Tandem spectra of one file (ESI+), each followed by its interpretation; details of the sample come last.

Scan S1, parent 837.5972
67.0548|14[C5H7+]  69.0708|18[C5H9+]  71.0861|28[C5H11+]  81.0704|27[C6H9+]  83.0861|19[C6H11+]  84.0812|23[C5H10N+]  85.1016|16[C6H13+]  95.0860|39[C7H11+]  97.1019|12[C7H13+]  109.1018|24[C8H13+]  123.1171|10[C9H15+]  129.1028|7[C6H13N2O+]  301.1164|8[C9H22N2O7P+]  537.4880|100[C34H65O4+]
What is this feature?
C43H86N2O11P+; most likely C43H85N2O11P as [M+H]+. No structure assigned. Estimated probability 0.80. RT 5.1 min.
Candidates for C43H85N2O11P [M+H]+, with the chance of each: 17% CCCCCCCCCCCCCCCC(=O)OC(COC(=O)CCCCCCCCCCCCCC)COP(=O)(O)OCC(O)COC(=O)C(N)CCCCN | 6% CCCCCCCCCCCCCCCC(=O)OCC(COP(=O)(O)OCC(O)COC(=O)C(N)CCCCN)OC(=O)CCCCCCCCCCCCCC (in silico) | 77% something else

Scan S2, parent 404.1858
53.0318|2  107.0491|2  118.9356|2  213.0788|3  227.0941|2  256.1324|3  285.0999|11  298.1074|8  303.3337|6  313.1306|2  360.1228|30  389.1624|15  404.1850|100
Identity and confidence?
Best ion formula, uncertain: C25H26NO4+. RT 5.1 min.

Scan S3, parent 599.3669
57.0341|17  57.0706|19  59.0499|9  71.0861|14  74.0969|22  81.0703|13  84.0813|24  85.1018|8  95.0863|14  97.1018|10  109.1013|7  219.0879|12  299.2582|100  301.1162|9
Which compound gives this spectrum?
Fragments with one fitting formula: 109.1013 C8H13+, 97.1018 C7H13+, 85.1018 C6H13+, 84.0813 C5H10N+, 81.0703 C6H9+, 74.0969 C4H12N+, 71.0861 C5H11+, 57.0341 C3H5O+. Possible markers: 84.0813 (lysine or pipecolate immonium). No confident formula. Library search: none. RT 5.1 min.

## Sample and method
Species: Staphylococcus
Instrument: Q Exactive HF
Preparation in this study: Butanol extraction of culture supernatant; LC-MS/MS on Q Exactive HF.
Study: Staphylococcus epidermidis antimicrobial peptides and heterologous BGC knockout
Tags: Antimicrobial Peptides, Non-targeted Metabolomics
MassIVE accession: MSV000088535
